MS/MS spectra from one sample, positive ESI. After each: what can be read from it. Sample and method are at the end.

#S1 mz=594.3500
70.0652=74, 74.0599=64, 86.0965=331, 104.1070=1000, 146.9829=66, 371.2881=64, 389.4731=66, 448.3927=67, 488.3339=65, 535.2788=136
A weak lead: LPC 22:4, C30H54NO7P, [M+Na]+. (p = 0.60). Eluted at 6.4 min.
Annotated peaks: m/z 535.2788 C27H45NaO7P+ loss of C3H9N | m/z 104.1070 C5H14NO+ | m/z 86.0965 C5H12N+ | m/z 74.0599 C3H8NO+ | m/z 70.0652 C4H8N+

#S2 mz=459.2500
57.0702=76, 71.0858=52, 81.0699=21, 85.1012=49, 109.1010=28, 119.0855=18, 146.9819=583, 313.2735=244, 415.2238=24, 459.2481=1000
Ion formula probably C21H41NaO7P+. Class: Glycerophospholipids. (p = 0.59). Eluted at 6.1 min.
Chance of each structure for C21H41O7P [M+Na]+: CCCCCCCCCCCCCCCC(=O)OCC(O)COP1(=O)OCCO1 (in silico) (12%) | something else (88%)
Annotated peaks: m/z 459.2481 C21H41NaO7P+ precursor | m/z 313.2735 C19H37O3+ loss of C2H4NaO4P | m/z 146.9819 C2H5NaO4P+ | m/z 109.1010 C8H13+ | m/z 85.1012 C6H13+ | m/z 71.0858 C5H11+ | m/z 57.0702 C4H9+

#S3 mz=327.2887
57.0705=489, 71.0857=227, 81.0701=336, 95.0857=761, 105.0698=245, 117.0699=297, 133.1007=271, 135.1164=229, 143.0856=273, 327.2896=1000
A weak lead: MG 17:0, C20H40O4, [M+H-H2O]+. (p = 0.56). Eluted at 6.4 min.
Annotated peaks: m/z 327.2896 C20H39O3+ precursor | m/z 135.1164 C10H15+ loss of C10H24O3 | m/z 133.1007 C10H13+ loss of C10H26O3 | m/z 117.0699 C9H9+ | m/z 105.0698 C8H9+ | m/z 95.0857 C7H11+ | m/z 81.0701 C6H9+ | m/z 71.0857 C5H11+ | m/z 57.0705 C4H9+

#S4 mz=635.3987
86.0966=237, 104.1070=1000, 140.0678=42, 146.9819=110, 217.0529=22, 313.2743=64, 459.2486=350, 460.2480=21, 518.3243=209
Small ions: 104.1070 C5H14NO+, 86.0966 C5H12N+. No formula scored well. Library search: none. Eluted at 6.1 min.

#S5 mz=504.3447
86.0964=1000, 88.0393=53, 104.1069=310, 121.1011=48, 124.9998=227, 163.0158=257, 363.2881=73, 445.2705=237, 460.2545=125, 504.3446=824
Ion formula probably C26H51NO6P+. Class: Glycerophospholipids. (p = 0.84). Eluted at 6.3 min.
Annotated peaks: m/z 504.3446 C26H51NO6P+ precursor | m/z 445.2705 C23H42O6P+ loss of C3H9N | m/z 363.2881 C23H39O3+ loss of C3H12NO3P | m/z 163.0158 C5H8O4P+ | m/z 124.9998 C2H6O4P+ | m/z 121.1011 C9H13+ | m/z 104.1069 C5H14NO+ | m/z 88.0393 C3H6NO2+ | m/z 86.0964 C5H12N+

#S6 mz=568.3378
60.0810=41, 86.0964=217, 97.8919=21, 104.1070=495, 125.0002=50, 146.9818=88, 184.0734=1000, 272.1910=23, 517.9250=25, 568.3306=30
A weak lead: LPC 22:6, C30H50NO7P, [M+H]+. (p = 0.55). Eluted at 6.4 min.
Annotated peaks: m/z 184.0734 C5H15NO4P+ | m/z 125.0002 C2H6O4P+ | m/z 104.1070 C5H14NO+ | m/z 86.0964 C5H12N+ | m/z 60.0810 C3H10N+

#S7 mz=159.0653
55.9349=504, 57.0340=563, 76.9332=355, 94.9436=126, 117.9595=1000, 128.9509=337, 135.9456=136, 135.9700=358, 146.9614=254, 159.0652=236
Ion C7H11O4+, likely [M+H]+ of C7H10O4; structure open. Some main peaks are unassigned, so the spectrum may be mixed. Eluted at 6.2 min.

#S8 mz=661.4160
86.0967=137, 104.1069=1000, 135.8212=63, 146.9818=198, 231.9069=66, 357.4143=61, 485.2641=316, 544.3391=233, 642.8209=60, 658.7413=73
Small ions: 104.1069 C5H14NO+, 86.0967 C5H12N+. No formula scored well. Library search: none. Eluted at 6.3 min.

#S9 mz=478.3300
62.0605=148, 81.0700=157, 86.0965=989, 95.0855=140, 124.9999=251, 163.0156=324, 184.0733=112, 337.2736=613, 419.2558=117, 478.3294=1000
Probably LPC 16:0, C24H50NO7P, as [M+H-H2O]+. (p = 0.80). Eluted at 6.1 min.
Annotated peaks: m/z 478.3294 C24H49NO6P+ precursor | m/z 419.2558 C21H40O6P+ loss of C3H9N | m/z 337.2736 C21H37O3+ loss of C3H12NO3P | m/z 184.0733 C5H15NO4P+ | m/z 163.0156 C5H8O4P+ | m/z 124.9999 C2H6O4P+ | m/z 95.0855 C7H11+ | m/z 86.0965 C5H12N+ | m/z 81.0700 C6H9+ | m/z 62.0605 C2H8NO+

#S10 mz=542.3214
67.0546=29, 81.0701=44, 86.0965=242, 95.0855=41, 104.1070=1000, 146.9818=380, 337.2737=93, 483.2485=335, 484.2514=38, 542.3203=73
Ion C26H50NNaO7P+, likely [M+Na]+ of C26H50NO7P; structure open. (p = 0.97). Eluted at 6.0 min.
Annotated peaks: m/z 542.3203 C26H50NNaO7P+ precursor | m/z 483.2485 C23H41NaO7P+ loss of C3H9N | m/z 337.2737 C21H37O3+ | m/z 146.9818 C2H5NaO4P+ | m/z 104.1070 C5H14NO+ | m/z 95.0855 C7H11+ | m/z 86.0965 C5H12N+ | m/z 81.0701 C6H9+

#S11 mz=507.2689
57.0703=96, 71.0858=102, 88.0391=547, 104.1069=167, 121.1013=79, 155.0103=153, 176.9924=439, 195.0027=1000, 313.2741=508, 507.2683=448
A weak lead: LPG 16:0, C22H45O9P, [M+Na]+. (p = 0.61). Eluted at 6.3 min.
Annotated peaks: m/z 507.2683 C22H45NaO9P+ precursor | m/z 313.2741 C19H37O3+ loss of C3H8NaO6P | m/z 195.0027 C3H9NaO6P+ | m/z 176.9924 C3H7NaO5P+ | m/z 121.1013 C9H13+ | m/z 71.0858 C5H11+ | m/z 57.0703 C4H9+

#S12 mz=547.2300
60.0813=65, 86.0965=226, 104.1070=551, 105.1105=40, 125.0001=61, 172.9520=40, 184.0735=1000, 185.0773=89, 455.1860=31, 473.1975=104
Small ions: 104.1070 C5H14NO+, 86.0965 C5H12N+, 60.0813 C3H10N+. No formula scored well. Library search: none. Eluted at 6.2 min.

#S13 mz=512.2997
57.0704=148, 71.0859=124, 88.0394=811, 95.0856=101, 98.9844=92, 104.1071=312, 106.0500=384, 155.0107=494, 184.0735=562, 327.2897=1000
A weak lead: LPS 17:0, C23H46NO9P, [M+H]+. (p = 0.57). Eluted at 6.4 min.
Annotated peaks: m/z 327.2897 C20H39O3+ loss of C3H8NO6P | m/z 184.0735 C5H15NO4P+ | m/z 155.0107 C3H8O5P+ | m/z 106.0500 C3H8NO3+ | m/z 104.1071 C5H14NO+ | m/z 98.9844 H4O4P+ | m/z 95.0856 C7H11+ | m/z 88.0394 C3H6NO2+ | m/z 71.0859 C5H11+ | m/z 57.0704 C4H9+

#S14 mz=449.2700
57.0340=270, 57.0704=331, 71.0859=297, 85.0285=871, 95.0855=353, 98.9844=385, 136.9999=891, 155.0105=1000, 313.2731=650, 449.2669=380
Small ions: 95.0855 C7H11+, 85.0285 C4H5O2+, 71.0859 C5H11+, 57.0704 C4H9+, 57.0340 C3H5O+. No formula scored well. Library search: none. Eluted at 6.3 min.

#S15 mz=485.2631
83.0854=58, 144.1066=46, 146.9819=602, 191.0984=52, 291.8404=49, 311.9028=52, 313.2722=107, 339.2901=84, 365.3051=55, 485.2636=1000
Ion formula probably C23H43NaO7P+. Another ion of the same compound would help confirm this. (p = 0.86). Eluted at 6.3 min.
Annotated peaks: m/z 485.2636 C23H43NaO7P+ precursor | m/z 339.2901 C21H39O3+ loss of C2H4NaO4P | m/z 146.9819 C2H5NaO4P+ | m/z 83.0854 C6H11+

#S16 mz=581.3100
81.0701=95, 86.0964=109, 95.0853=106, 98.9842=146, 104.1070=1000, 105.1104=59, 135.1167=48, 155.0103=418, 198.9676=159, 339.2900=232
Small ions: 104.1070 C5H14NO+, 95.0853 C7H11+, 86.0964 C5H12N+, 81.0701 C6H9+. No formula scored well. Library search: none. Eluted at 6.2 min.

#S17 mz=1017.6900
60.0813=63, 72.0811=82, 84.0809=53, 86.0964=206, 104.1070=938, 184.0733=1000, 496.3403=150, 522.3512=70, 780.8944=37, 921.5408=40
Small ions: 104.1070 C5H14NO+, 86.0964 C5H12N+, 84.0809 C5H10N+, 72.0811 C4H10N+, 60.0813 C3H10N+. No formula scored well. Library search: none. Eluted at 6.3 min.

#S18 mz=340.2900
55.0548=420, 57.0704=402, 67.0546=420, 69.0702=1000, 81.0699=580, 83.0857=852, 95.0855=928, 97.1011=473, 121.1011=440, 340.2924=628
Small ions: 121.1011 C9H13+, 97.1011 C7H13+, 95.0855 C7H11+, 83.0857 C6H11+, 81.0699 C6H9+, 69.0702 C5H9+, 67.0546 C5H7+, 57.0704 C4H9+, 55.0548 C4H7+. No formula scored well. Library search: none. Eluted at 6.1 min.

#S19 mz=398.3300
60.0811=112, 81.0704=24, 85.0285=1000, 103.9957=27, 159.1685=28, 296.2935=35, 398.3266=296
Small ions: 85.0285 C4H5O2+, 60.0811 C3H10N+. No formula scored well. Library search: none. Eluted at 6.1 min.

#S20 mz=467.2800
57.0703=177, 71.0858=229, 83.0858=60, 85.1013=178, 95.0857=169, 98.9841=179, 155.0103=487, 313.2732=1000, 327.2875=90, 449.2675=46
Small ions: 95.0857 C7H11+, 85.1013 C6H13+, 83.0858 C6H11+, 71.0858 C5H11+, 57.0703 C4H9+. No formula scored well. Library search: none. Eluted at 6.3 min.

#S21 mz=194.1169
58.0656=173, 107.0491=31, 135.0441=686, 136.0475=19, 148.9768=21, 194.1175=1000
[M]+ of C11H16NO2; best candidate, uncertain: (4-carboxyphenyl)methyl-trimethylazanium, C[N+](C)(C)Cc1ccc(C(=O)O)cc1. (p = 0.58). Eluted at 6.0 min.
Chance of each structure for C11H16NO2 [M]+: (4-carboxyphenyl)methyl-trimethylazanium, C[N+](C)(C)Cc1ccc(C(=O)O)cc1 (58%) | (3-carboxyphenyl)methyl-trimethylazanium, C[N+](C)(C)Cc1cccc(C(=O)O)c1 (6%) | something else (36%)
Annotated peaks: m/z 194.1175 C11H16NO2+ precursor | m/z 135.0441 C8H7O2+ loss of C3H9N | m/z 107.0491 C7H7O+ loss of C4H9NO | m/z 58.0656 C3H8N+ loss of C8H8O2

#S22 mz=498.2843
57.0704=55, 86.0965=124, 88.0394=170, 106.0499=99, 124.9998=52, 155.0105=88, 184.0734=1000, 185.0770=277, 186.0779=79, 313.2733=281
A weak lead: LPS 16:0, C22H44NO9P, [M+H]+. (p = 0.56). Eluted at 6.0 min.
Annotated peaks: m/z 313.2733 C19H37O3+ loss of C3H8NO6P | m/z 184.0734 C5H15NO4P+ | m/z 155.0105 C3H8O5P+ | m/z 124.9998 C2H6O4P+ | m/z 106.0499 C3H8NO3+ | m/z 88.0394 C3H6NO2+ | m/z 86.0965 C5H12N+ | m/z 57.0704 C4H9+

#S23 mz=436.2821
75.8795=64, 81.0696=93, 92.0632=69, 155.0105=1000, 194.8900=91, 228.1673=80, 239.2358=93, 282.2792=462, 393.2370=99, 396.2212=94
A weak lead: LPE 16:0, C21H44NO7P, [M+H-H2O]+. (p = 0.69). Eluted at 6.1 min.
Annotated peaks: m/z 282.2792 C18H36NO+ loss of C3H7O5P | m/z 155.0105 C3H8O5P+ | m/z 81.0696 C6H9+

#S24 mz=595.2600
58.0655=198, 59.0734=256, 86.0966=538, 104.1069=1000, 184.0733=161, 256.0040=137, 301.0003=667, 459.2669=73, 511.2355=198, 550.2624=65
Small ions: 104.1069 C5H14NO+, 86.0966 C5H12N+, 58.0655 C3H8N+. No formula scored well. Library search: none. Eluted at 6.1 min.

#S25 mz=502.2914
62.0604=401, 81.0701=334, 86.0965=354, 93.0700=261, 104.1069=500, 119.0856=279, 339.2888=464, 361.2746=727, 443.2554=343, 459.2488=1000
Ion C23H46NNaO7P+, likely [M+Na]+ of C23H46NO7P; structure open. Class: Glycerophospholipids. (p = 0.96). Eluted at 6.3 min.
Annotated peaks: m/z 459.2488 C21H41NaO7P+ loss of C2H5N | m/z 443.2554 C23H40O6P+ loss of H6NNaO | m/z 339.2888 C21H39O3+ loss of C2H7NNaO4P | m/z 119.0856 C9H11+ | m/z 104.1069 C5H14NO+ | m/z 93.0700 C7H9+ | m/z 86.0965 C5H12N+ | m/z 81.0701 C6H9+ | m/z 62.0604 C2H8NO+

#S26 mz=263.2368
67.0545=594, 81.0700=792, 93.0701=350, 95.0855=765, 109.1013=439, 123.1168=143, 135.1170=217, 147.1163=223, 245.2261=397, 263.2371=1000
Composition C18H31O+; not identified further. Class: Fatty Acyls. (p = 1.00). Eluted at 6.2 min.
Annotated peaks: m/z 263.2371 C18H31O+ precursor | m/z 245.2261 C18H29+ loss of H2O | m/z 147.1163 C11H15+ loss of C7H16O | m/z 135.1170 C10H15+ loss of C8H16O | m/z 123.1168 C9H15+ loss of C9H16O | m/z 109.1013 C8H13+ loss of C10H18O | m/z 95.0855 C7H11+ loss of C11H20O | m/z 93.0701 C7H9+ loss of C11H22O | m/z 81.0700 C6H9+ loss of C12H22O | m/z 67.0545 C5H7+ loss of C13H24O

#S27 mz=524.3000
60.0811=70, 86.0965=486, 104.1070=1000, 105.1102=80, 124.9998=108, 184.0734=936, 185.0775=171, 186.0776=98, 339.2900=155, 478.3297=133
A weak lead: PC 16:1;O, C24H46NO9P, [M+H]+. (p = 0.70). Eluted at 6.1 min.
Annotated peaks: m/z 339.2900 C21H39O3+ loss of C3H8NO6P | m/z 184.0734 C5H15NO4P+ | m/z 124.9998 C2H6O4P+ | m/z 104.1070 C5H14NO+ | m/z 86.0965 C5H12N+ | m/z 60.0811 C3H10N+

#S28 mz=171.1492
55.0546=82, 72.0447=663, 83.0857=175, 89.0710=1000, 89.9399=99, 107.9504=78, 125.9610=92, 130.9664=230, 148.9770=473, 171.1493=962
Tentatively 3-Cyclohexyl-1,1-dimethylurea, CN(C)C(=O)NC1CCCCC1 or a related isomer (C9H18N2O, [M+H]+). (p = 0.64). Eluted at 6.5 min.
Chance of each structure for C9H18N2O [M+H]+: 3-Cyclohexyl-1,1-dimethylurea, CN(C)C(=O)NC1CCCCC1 (35%) | something else (65%)
Annotated peaks: m/z 171.1493 C9H19N2O+ precursor | m/z 89.0710 C3H9N2O+ loss of C6H10 | m/z 83.0857 C6H11+ loss of C3H8N2O | m/z 72.0447 C3H6NO+ loss of C6H13N | m/z 55.0546 C4H7+ loss of C5H12N2O

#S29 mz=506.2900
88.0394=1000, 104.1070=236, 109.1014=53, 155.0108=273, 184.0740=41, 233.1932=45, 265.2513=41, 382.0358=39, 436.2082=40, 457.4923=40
A weak lead: LPS O-18:3, C24H44NO8P, [M+H]+. (p = 0.53). Eluted at 6.2 min.
Annotated peaks: m/z 184.0740 C5H15NO4P+ | m/z 155.0108 C3H8O5P+ | m/z 109.1014 C8H13+ | m/z 104.1070 C5H14NO+ | m/z 88.0394 C3H6NO2+

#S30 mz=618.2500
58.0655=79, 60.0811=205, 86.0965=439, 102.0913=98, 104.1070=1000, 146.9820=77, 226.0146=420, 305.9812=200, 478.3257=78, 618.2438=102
Small ions: 104.1070 C5H14NO+, 102.0913 C5H12NO+, 86.0965 C5H12N+, 60.0811 C3H10N+, 58.0655 C3H8N+. No formula scored well. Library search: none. Eluted at 6.1 min.

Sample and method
Source: Mus musculus
Acquired on: Q Exactive
Preparation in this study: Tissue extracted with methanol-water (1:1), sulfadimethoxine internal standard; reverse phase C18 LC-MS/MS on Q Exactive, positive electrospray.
Material: duodenum
Extract: methanol-water (1:1)
Method: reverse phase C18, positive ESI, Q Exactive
Data set: ABX 3D Mouse Plates 1-16
